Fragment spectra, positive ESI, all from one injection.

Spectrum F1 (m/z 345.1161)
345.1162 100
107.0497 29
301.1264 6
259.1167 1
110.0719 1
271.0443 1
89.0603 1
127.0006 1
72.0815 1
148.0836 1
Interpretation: Likely formula C13H22O9 ([M+Na]+, ion C13H22NaO9+). Another ion of the same compound would help confirm this. (p = 0.78). RT 6.5 min.
Assigned peaks: 107.0497 C7H7O+ | 259.1167 C10H20NaO6+ loss of C3H2O3 | 301.1264 C12H22NaO7+ loss of CO2 | 345.1162 C13H22NaO9+ precursor

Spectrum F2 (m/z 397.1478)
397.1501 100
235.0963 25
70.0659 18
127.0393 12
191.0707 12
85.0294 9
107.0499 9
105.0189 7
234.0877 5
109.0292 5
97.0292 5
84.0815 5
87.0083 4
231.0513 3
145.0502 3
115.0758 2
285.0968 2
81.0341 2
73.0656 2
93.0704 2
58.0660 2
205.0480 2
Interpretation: Precursor loses C6H10O5 to 235.0963. Small ions: 145.0502 C6H9O4+, 127.0393 C6H7O3+, 115.0758 C6H11O2+, 109.0292 C6H5O2+, 107.0499 C7H7O+, 105.0189 C3H5O4+, 97.0292 C5H5O2+, 93.0704 C7H9+, 87.0083 C3H3O3+, 84.0815 C5H10N+, 81.0341 C5H5O+, 73.0656 C4H9O+, 70.0659 C4H8N+. Commonly read as 84.0815 (lysine or pipecolate immonium), 70.0659 (proline immonium), though other structures fit. No formula scored well. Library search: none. RT 6.5 min.

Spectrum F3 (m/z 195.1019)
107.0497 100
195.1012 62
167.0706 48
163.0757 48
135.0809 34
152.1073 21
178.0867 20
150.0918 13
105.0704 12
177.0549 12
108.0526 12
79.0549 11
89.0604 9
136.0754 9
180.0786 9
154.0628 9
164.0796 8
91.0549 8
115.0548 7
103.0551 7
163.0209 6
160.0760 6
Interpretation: Likely formula C11H14O3 ([M+H]+, ion C11H15O3+). (p = 0.73). RT 6.5 min.
Possible structures for C11H14O3 [M+H]+ (probability): 2,6-Dimethoxy-4-(1-propenyl)phenol, CC=Cc1cc(OC)c(O)c(OC)c1 18% | not listed 82%
Assigned peaks: 79.0549 C6H7+ | 91.0549 C7H7+ | 103.0551 C8H7+ loss of C3H8O3 | 105.0704 C8H9+ loss of C3H6O3 | 107.0497 C7H7O+ loss of C4H8O2 | 115.0548 C9H7+ loss of C2H8O3 | 135.0809 C9H11O+ loss of C2H4O2 | 163.0757 C10H11O2+ loss of CH4O | 167.0706 C9H11O3+ loss of C2H4 | 195.1012 C11H15O3+ precursor

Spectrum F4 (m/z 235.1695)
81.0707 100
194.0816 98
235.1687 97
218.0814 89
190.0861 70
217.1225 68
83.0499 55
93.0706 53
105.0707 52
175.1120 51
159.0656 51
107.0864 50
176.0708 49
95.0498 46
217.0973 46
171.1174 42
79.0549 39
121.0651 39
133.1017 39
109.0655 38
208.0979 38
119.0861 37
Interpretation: Small ions: 133.1017 C10H13+, 121.0651 C8H9O+, 119.0861 C9H11+, 109.0655 C7H9O+, 107.0864 C8H11+, 105.0707 C8H9+, 95.0498 C6H7O+, 93.0706 C7H9+, 83.0499 C5H7O+, 81.0707 C6H9+, 79.0549 C6H7+. No formula scored well. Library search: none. RT 6.5 min.

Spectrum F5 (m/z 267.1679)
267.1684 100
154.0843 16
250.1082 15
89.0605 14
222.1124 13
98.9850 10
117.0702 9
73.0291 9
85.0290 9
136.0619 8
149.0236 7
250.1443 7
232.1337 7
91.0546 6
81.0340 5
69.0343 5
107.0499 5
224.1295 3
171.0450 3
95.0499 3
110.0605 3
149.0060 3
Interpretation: Small ions: 89.0605 C4H9O2+, 85.0290 C4H5O2+, 73.0291 C3H5O2+. Commonly read as 89.0605 (polyethylene glycol unit), though other structures fit. No formula scored well. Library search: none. RT 6.4 min.

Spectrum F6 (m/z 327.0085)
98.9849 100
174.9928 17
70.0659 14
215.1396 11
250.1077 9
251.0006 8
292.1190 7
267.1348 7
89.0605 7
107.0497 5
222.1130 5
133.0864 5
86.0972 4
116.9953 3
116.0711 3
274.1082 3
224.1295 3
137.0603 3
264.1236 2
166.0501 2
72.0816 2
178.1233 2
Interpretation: Small ions: 89.0605 C4H9O2+, 70.0659 C4H8N+. No formula scored well. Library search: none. RT 6.4 min.

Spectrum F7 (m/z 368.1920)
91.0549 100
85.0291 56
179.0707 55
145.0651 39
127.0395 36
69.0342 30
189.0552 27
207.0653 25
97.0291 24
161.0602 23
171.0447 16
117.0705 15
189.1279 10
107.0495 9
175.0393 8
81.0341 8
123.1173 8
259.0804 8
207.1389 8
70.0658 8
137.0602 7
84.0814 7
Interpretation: Small ions: 145.0651 C10H9O+, 127.0395 C6H7O3+, 123.1173 C9H15+, 117.0705 C9H9+, 107.0495 C7H7O+, 97.0291 C5H5O2+, 91.0549 C7H7+, 85.0291 C4H5O2+, 84.0814 C5H10N+, 81.0341 C5H5O+, 70.0658 C4H8N+, 69.0342 C4H5O+. Commonly read as 91.0549 (benzyl or tropylium), though other structures fit. No formula scored well. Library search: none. RT 6.5 min.

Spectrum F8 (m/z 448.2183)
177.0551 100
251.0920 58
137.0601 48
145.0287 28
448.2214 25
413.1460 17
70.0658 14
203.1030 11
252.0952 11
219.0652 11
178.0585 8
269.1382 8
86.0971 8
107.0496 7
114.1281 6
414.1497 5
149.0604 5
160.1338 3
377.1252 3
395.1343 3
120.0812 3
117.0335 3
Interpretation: Small ions: 114.1281 C7H16N+, 107.0496 C7H7O+, 86.0971 C5H12N+, 70.0658 C4H8N+. No formula scored well. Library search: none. RT 6.5 min.

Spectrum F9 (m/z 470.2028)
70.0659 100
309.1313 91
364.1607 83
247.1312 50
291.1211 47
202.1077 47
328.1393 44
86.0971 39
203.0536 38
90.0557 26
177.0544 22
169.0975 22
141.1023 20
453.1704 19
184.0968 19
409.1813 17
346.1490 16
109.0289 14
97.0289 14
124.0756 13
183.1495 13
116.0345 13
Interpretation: Composition C22H32NO10+; not identified further. Another ion of the same compound would help confirm this. RT 6.5 min.

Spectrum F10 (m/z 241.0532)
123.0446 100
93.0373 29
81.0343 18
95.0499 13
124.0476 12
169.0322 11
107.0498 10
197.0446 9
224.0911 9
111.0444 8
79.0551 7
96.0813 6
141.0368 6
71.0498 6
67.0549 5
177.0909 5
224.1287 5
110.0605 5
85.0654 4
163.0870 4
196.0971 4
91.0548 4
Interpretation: Ion formula probably C11H13O4S+. Another ion of the same compound would help confirm this. (p = 0.61). RT 6.6 min.
Assigned peaks: 67.0549 C5H7+ | 71.0498 C4H7O+ | 79.0551 C6H7+ | 81.0343 C5H5O+ | 85.0654 C5H9O+ | 93.0373 C3H9OS+ | 95.0499 C6H7O+ | 107.0498 C7H7O+ | 111.0444 C6H7O2+ | 123.0446 C7H7O2+ | 141.0368 C7H9OS+ | 169.0322 C8H9O2S+ loss of C3H4O2 | 177.0909 C11H13O2+ loss of O2S

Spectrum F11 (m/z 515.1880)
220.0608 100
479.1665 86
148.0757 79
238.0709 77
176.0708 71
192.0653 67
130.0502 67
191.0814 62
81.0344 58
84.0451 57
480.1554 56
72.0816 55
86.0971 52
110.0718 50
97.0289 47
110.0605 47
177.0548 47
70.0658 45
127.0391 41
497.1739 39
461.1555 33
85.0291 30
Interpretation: Precursor loses C12H20O10 to 191.0814. Small ions: 130.0502 C5H8NO3+, 110.0718 C5H8N3+, 110.0605 C6H8NO+, 97.0289 C5H5O2+, 86.0971 C5H12N+, 85.0291 C4H5O2+, 84.0451 C4H6NO+, 70.0658 C4H8N+. Commonly read as 110.0718 (histidine immonium), 86.0971 (leucine or isoleucine immonium), 84.0451 (glutamate or glutamine fragment), though other structures fit. No formula scored well. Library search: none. RT 6.5 min.

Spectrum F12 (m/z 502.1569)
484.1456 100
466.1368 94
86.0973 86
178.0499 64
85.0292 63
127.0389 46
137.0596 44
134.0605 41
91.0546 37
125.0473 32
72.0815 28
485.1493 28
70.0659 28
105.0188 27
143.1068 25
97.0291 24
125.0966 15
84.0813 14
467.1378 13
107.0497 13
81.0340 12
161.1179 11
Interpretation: Likely formula C21H27NO13 ([M+H]+, ion C21H28NO13+). (p = 0.83). RT 6.5 min.
Assigned peaks: 70.0659 C4H8N+ | 72.0815 C4H10N+ | 81.0340 C5H5O+ | 84.0813 C5H10N+ | 85.0292 C4H5O2+ | 86.0973 C5H12N+ | 91.0546 C7H7+ | 97.0291 C5H5O2+ | 105.0188 C3H5O4+ | 107.0497 C7H7O+ | 125.0473 C6H7NO2+• | 125.0966 C8H13O+ | 127.0389 C6H7O3+ | 134.0605 C8H8NO+ | 137.0596 C8H9O2+ | 143.1068 C8H15O2+ | 161.1179 C8H17O3+ | 178.0499 C9H8NO3+ | 466.1368 C21H24NO11+ loss of 2 H2O

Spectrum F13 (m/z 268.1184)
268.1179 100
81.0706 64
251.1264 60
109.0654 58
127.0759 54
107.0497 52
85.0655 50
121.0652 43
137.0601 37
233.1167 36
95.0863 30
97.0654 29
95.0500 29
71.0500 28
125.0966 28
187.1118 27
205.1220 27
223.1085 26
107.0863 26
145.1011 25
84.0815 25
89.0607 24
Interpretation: Likely formula C13H17NO5 ([M+H]+, ion C13H18NO5+). (p = 0.73). RT 6.6 min.
Assigned peaks: 71.0500 C4H7O+ | 81.0706 C6H9+ | 84.0815 C5H10N+ | 85.0655 C5H9O+ | 89.0607 C4H9O2+ | 95.0500 C6H7O+ | 95.0863 C7H11+ | 97.0654 C6H9O+ | 107.0497 C7H7O+ | 107.0863 C8H11+ | 109.0654 C7H9O+ | 121.0652 C8H9O+ | 125.0966 C8H13O+ | 127.0759 C7H11O2+ | 137.0601 C8H9O2+ | 145.1011 C11H13+ | 268.1179 C13H18NO5+ precursor

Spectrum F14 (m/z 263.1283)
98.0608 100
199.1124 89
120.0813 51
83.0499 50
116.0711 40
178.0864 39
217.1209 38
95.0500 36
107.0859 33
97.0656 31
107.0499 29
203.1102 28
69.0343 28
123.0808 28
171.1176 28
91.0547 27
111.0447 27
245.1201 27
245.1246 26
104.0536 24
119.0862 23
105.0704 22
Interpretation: Precursor loses CH2O2 + H2O to 199.1124. Small ions: 171.1176 C13H15+, 123.0808 C8H11O+, 120.0813 C8H10N+, 119.0862 C9H11+, 116.0711 C5H10NO2+, 111.0447 C6H7O2+, 107.0859 C8H11+, 107.0499 C7H7O+, 105.0704 C8H9+, 98.0608 C5H8NO+, 97.0656 C6H9O+, 95.0500 C6H7O+, 91.0547 C7H7+, 83.0499 C5H7O+, 69.0343 C4H5O+. Commonly read as 120.0813 (phenylalanine immonium), 91.0547 (benzyl or tropylium), though other structures fit. No formula scored well. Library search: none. RT 6.6 min.

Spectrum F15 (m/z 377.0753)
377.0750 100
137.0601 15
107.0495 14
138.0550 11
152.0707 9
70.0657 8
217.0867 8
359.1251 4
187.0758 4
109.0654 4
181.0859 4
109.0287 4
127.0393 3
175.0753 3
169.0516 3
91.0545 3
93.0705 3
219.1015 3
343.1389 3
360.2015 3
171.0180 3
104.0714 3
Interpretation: Small ions: 169.0516 C9H5N4+, 127.0393 C6H7O3+, 109.0654 C7H9O+, 109.0287 C6H5O2+, 107.0495 C7H7O+, 104.0714 C4H10NO2+, 93.0705 C7H9+, 91.0545 C7H7+, 70.0657 C4H8N+. Commonly read as 91.0545 (benzyl or tropylium), 70.0657 (proline immonium), though other structures fit. No formula scored well. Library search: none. RT 6.6 min.

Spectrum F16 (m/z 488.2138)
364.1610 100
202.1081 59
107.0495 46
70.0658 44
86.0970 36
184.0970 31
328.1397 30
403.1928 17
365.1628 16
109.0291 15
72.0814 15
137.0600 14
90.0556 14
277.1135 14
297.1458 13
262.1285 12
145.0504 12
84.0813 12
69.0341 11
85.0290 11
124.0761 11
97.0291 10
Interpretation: Likely formula C22H33NO11 ([M+H]+, ion C22H34NO11+). (p = 0.88). RT 6.5 min.
Assigned peaks: 69.0341 C4H5O+ | 70.0658 C4H8N+ | 72.0814 C4H10N+ | 84.0813 C5H10N+ | 85.0290 C4H5O2+ | 86.0970 C5H12N+ | 90.0556 C3H8NO2+ | 97.0291 C5H5O2+ | 107.0495 C7H7O+ | 109.0291 C6H5O2+ | 124.0761 C7H10NO+ | 137.0600 C8H9O2+ | 145.0504 C6H9O4+ | 184.0970 C9H14NO3+ | 202.1081 C9H16NO4+ | 328.1397 C15H22NO7+ | 364.1610 C15H26NO9+

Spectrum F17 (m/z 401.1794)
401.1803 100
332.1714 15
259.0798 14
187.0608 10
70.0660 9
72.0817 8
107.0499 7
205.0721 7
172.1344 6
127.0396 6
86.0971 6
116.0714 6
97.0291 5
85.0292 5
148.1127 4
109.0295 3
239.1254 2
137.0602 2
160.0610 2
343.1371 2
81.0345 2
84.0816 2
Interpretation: Small ions: 172.1344 C9H18NO2+, 160.0610 C6H10NO4+, 148.1127 C10H14N+, 127.0396 C6H7O3+, 116.0714 C5H10NO2+, 107.0499 C7H7O+, 97.0291 C5H5O2+, 86.0971 C5H12N+, 85.0292 C4H5O2+, 84.0816 C5H10N+. Commonly read as 86.0971 (leucine or isoleucine immonium), though other structures fit. No formula scored well. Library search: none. RT 6.5 min.

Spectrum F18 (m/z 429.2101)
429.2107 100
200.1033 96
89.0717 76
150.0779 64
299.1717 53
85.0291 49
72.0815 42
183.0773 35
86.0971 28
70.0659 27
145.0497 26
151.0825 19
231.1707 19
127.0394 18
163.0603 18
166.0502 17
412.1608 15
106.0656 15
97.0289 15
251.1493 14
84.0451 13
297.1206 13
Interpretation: Small ions: 166.0502 C8H8NO3+, 150.0779 C6H8N5+, 127.0394 C6H7O3+, 106.0656 C7H8N+, 97.0289 C5H5O2+, 89.0717 C3H9N2O+, 86.0971 C5H12N+, 85.0291 C4H5O2+, 84.0451 C4H6NO+, 72.0815 C4H10N+, 70.0659 C4H8N+. Commonly read as 86.0971 (leucine or isoleucine immonium), 70.0659 (proline immonium), though other structures fit. No formula scored well. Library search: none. RT 6.6 min.

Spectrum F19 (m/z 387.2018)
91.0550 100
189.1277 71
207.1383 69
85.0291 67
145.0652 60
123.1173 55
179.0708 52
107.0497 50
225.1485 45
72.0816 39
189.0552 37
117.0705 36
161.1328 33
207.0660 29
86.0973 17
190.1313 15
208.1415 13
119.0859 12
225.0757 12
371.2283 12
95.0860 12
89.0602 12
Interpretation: Precursor loses C6H10O5 to 225.1485, C6H12O6 to 207.1383. Small ions: 161.1328 C12H17+, 145.0652 C10H9O+, 123.1173 C9H15+, 119.0859 C9H11+, 117.0705 C9H9+, 107.0497 C7H7O+, 95.0860 C7H11+, 91.0550 C7H7+, 89.0602 C4H9O2+, 86.0973 C5H12N+, 85.0291 C4H5O2+, 72.0816 C4H10N+. Commonly read as 91.0550 (benzyl or tropylium), 86.0973 (leucine or isoleucine immonium), though other structures fit. No formula scored well. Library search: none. RT 6.5 min.

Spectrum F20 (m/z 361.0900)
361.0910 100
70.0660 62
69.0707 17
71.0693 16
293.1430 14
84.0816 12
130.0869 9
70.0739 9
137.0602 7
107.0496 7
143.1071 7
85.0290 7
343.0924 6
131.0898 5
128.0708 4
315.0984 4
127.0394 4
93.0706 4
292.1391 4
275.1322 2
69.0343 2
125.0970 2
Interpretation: Small ions: 143.1071 C8H15O2+, 130.0869 C6H12NO2+, 128.0708 C6H10NO2+, 127.0394 C6H7O3+, 107.0496 C7H7O+, 93.0706 C7H9+, 85.0290 C4H5O2+, 84.0816 C5H10N+. Commonly read as 84.0816 (lysine or pipecolate immonium), though other structures fit. No formula scored well. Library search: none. RT 6.5 min.

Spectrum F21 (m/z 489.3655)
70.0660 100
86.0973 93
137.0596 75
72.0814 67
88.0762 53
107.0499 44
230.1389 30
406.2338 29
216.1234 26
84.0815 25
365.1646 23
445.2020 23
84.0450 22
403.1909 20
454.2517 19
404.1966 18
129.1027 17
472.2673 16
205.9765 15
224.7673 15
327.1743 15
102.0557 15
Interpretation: Ion formula probably C24H49N4O6+. (p = 0.51). RT 6.5 min.
Assigned peaks: 70.0660 C4H8N+ | 72.0814 C4H10N+ | 84.0450 C4H6NO+ | 84.0815 C5H10N+ | 86.0973 C5H12N+ | 88.0762 C4H10NO+ | 102.0557 C4H8NO2+ | 107.0499 C7H7O+ | 129.1027 C6H13N2O+ | 137.0596 C8H9O2+ | 216.1234 C10H18NO4+ | 230.1389 C11H20NO4+

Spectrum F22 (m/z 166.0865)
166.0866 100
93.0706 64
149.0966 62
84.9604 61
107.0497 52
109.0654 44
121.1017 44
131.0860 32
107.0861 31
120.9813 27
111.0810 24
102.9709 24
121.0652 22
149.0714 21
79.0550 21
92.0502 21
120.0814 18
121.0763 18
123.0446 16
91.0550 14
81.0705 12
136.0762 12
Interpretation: Likely formula C9H11NO2 ([M+H]+, ion C9H12NO2+). (p = 0.85). RT 6.6 min.
Assigned peaks: 79.0550 C6H7+ loss of C3H5NO2 | 81.0705 C6H9+ loss of C3H3NO2 | 91.0550 C7H7+ loss of C2H5NO2 | 92.0502 C6H6N+ loss of C3H6O2 | 93.0706 C7H9+ loss of C2H3NO2 | 107.0497 C7H7O+ loss of C2H5NO | 107.0861 C8H11+ loss of CHNO2 | 109.0654 C7H9O+ loss of C2H3NO | 111.0810 C7H11O+ loss of C2HNO | 120.0814 C8H10N+ loss of CH2O2 | 121.0652 C8H9O+ loss of CH3NO | 123.0446 C7H7O2+ loss of C2H5N | 136.0762 C8H10NO+ loss of CH2O | 166.0866 C9H12NO2+ precursor

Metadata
Sample origin: Cyrtopodium glutiniferum
Mass spectrometer: Q Exactive Plus
Preparation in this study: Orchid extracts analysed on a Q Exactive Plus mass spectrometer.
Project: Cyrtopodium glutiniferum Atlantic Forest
